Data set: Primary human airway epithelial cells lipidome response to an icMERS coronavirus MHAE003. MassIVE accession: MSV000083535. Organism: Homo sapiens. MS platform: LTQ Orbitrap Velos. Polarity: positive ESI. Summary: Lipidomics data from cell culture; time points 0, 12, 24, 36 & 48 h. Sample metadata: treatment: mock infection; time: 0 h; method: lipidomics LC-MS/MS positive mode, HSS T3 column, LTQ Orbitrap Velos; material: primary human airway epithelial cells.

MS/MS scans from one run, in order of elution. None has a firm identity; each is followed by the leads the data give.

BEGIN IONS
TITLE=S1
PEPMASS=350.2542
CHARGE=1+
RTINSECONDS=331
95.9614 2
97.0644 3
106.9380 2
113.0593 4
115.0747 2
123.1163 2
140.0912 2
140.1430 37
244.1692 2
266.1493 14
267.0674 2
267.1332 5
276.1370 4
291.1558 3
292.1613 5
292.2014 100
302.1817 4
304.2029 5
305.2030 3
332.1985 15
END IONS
Small ions: 140.1430 C9H18N+.

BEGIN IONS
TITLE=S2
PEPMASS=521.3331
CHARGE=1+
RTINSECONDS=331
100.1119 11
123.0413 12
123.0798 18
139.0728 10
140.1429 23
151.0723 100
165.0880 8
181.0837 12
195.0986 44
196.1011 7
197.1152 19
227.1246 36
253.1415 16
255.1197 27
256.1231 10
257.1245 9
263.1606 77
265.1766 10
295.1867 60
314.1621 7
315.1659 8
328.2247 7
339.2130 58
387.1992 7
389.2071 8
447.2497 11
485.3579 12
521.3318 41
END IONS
Neutral losses: HCl to 485.3579. Small ions: 140.1429 C9H18N+, 100.1119 C6H14N+.

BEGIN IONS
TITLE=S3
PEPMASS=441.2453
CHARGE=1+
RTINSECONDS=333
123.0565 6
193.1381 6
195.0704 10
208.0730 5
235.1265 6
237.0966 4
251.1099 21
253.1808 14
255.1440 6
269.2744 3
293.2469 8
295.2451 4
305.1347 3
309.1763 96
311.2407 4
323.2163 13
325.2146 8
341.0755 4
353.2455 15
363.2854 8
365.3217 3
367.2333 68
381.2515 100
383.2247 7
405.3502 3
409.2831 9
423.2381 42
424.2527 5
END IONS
Ion formula C21H38NaO8+; adduct and structure open. This scan alone may not settle the call.

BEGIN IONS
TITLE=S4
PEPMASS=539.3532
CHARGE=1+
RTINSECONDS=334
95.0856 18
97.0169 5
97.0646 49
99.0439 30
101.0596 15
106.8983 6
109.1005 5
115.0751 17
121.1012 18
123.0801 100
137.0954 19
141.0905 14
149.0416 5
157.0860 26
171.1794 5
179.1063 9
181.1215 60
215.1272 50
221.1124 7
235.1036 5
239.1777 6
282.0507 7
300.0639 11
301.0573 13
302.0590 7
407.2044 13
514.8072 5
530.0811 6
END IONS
Tentative composition C28H52NaO8+. This scan alone may not settle the call. Estimated probability 0.78.
Annotated peaks: 95.0856 C7H11+; 97.0646 C6H9O+; 99.0439 C5H7O2+; 101.0596 C5H9O2+; 109.1005 C8H13+; 115.0751 C6H11O2+; 121.1012 C9H13+; 123.0801 C8H11O+; 137.0954 C9H13O+; 141.0905 C8H13O2+; 157.0860 C8H13O3+; 179.1063 C11H15O2+; 181.1215 C11H17O2+; 215.1272 C11H19O4+

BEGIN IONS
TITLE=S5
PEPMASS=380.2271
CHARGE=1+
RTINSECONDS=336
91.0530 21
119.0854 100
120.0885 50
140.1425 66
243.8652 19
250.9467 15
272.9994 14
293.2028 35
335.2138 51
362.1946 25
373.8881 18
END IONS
Small ions: 140.1425 C9H18N+, 119.0854 C9H11+.

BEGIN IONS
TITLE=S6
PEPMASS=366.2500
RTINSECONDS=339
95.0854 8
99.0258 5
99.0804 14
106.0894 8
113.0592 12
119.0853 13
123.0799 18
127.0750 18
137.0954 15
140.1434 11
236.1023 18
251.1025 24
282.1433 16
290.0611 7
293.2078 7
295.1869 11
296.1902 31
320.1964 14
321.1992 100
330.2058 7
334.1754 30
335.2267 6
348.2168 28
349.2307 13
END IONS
Small ions: 140.1434 C9H18N+, 119.0853 C9H11+, 95.0854 C7H11+.

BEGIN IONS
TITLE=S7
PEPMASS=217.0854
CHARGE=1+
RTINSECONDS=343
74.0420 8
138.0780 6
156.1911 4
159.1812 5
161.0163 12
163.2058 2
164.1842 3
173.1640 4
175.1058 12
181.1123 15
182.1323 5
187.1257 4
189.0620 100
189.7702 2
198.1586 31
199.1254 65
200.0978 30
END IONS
Ion formula C13H13O3+; adduct and structure open. This scan alone may not settle the call. Much of the strong signal is not assigned to this ion.

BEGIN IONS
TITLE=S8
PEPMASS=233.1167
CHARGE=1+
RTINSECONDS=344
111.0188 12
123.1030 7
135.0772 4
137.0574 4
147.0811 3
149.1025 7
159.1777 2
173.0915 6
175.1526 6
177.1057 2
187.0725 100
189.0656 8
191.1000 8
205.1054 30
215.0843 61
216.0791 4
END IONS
Ion formula C14H17O3+; adduct and structure open. This scan alone may not settle the call. Much of the strong signal is not assigned to this ion.

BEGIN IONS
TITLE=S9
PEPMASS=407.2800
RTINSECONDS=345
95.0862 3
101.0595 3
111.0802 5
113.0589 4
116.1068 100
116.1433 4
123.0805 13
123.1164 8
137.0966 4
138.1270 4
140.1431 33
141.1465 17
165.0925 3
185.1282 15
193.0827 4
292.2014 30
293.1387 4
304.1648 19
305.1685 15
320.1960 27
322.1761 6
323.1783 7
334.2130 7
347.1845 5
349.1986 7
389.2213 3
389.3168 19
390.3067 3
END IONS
Small ions: 140.1431 C9H18N+, 123.1164 C9H15+, 123.0805 C8H11O+.

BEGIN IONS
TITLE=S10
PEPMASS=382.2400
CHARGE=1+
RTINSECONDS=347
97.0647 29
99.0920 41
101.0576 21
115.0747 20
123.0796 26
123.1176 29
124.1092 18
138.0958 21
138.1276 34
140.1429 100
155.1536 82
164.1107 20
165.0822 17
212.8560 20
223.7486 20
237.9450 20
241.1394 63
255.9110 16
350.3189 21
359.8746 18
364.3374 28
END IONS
Small ions: 155.1536 C9H19N2+, 140.1429 C9H18N+, 138.1276 C9H16N+, 123.1176 C9H15+, 99.0920 C5H11N2+.

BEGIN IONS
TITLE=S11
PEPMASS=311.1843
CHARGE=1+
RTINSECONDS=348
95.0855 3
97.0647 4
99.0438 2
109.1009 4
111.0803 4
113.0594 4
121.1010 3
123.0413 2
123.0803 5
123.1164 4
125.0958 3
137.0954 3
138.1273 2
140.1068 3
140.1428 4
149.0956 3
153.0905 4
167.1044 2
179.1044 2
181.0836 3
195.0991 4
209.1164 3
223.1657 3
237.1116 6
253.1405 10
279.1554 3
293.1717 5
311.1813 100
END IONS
Small ions: 140.1428 C9H18N+, 138.1273 C9H16N+, 123.1164 C9H15+, 121.1010 C9H13+, 109.1009 C8H13+, 95.0855 C7H11+.

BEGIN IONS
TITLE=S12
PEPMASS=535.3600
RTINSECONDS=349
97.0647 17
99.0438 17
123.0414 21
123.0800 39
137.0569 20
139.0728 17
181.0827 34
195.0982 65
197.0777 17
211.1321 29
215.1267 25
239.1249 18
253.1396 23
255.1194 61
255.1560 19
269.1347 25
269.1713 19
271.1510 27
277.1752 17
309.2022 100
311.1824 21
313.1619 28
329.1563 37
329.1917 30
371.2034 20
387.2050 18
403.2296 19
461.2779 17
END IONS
Not annotated.

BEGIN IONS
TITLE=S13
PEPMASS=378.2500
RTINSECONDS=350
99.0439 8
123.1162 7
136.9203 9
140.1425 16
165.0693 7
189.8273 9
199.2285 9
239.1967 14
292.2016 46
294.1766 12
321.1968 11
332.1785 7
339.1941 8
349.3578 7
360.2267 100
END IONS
Small ions: 140.1425 C9H18N+, 123.1162 C9H15+.

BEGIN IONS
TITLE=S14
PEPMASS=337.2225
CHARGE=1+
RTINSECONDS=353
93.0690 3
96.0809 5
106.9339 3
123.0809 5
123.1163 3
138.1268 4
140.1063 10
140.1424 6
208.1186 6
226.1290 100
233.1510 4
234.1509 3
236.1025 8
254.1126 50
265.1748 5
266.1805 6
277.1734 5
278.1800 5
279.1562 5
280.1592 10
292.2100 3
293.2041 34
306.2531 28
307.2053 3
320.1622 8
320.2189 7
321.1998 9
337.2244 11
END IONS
Small ions: 140.1424 C9H18N+, 96.0809 C6H10N+.

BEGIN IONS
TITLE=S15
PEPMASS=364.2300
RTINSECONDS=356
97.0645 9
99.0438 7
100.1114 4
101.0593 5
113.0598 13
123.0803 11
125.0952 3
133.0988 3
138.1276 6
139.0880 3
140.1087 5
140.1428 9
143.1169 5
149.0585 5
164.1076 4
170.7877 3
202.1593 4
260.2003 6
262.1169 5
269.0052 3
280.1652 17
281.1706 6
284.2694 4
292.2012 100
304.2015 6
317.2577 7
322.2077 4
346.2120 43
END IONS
Small ions: 140.1428 C9H18N+, 138.1276 C9H16N+, 113.0598 C6H9O2+.

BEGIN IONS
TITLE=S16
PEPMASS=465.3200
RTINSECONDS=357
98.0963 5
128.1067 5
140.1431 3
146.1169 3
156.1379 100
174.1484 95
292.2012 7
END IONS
Small ions: 98.0963 C6H12N+. Tentative formulas, best first: C28H41N4O2+ (score 0.17, explains 94%).

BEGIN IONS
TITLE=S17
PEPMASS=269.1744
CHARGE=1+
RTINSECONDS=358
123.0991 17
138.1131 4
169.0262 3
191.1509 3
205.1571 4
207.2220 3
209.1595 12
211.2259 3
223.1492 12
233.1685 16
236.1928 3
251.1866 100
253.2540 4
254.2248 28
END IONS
Ion formula C15H25O4+; adduct and structure open. This scan alone may not settle the call. Much of the strong signal is not assigned to this ion.

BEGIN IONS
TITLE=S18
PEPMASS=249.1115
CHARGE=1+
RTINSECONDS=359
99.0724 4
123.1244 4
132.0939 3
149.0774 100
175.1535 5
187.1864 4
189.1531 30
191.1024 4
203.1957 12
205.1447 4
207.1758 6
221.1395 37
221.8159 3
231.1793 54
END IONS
Ion formula C14H17O4+; adduct and structure open. This scan alone may not settle the call. Much of the strong signal is not assigned to this ion.

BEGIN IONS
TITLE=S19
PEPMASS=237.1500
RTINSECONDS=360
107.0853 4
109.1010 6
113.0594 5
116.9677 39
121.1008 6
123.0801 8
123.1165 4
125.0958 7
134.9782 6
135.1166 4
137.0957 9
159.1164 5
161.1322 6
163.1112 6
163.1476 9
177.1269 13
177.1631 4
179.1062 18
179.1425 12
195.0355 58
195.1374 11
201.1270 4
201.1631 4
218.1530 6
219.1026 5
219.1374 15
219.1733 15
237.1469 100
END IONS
Tentative composition C14H21O3+. Estimated probability 0.85.
Annotated peaks: 107.0853 C8H11+; 109.1010 C8H13+; 113.0594 C6H9O2+; 121.1008 C9H13+; 123.0801 C8H11O+; 123.1165 C9H15+; 125.0958 C8H13O+; 135.1166 C10H15+; 137.0957 C9H13O+; 159.1164 C12H15+ loss of C2H6O3; 161.1322 C12H17+ loss of C2H4O3; 163.1112 C11H15O+ loss of C3H6O2; 163.1476 C12H19+ loss of C2H2O3; 177.1269 C12H17O+ loss of C2H4O2; 179.1062 C11H15O2+ loss of C3H6O; 179.1425 C12H19O+ loss of C2H2O2; 195.1374 C12H19O2+ loss of C2H2O; 201.1270 C14H17O+ loss of 2 H2O; 219.1374 C14H19O2+ loss of H2O; 237.1469 C14H21O3+ (precursor)
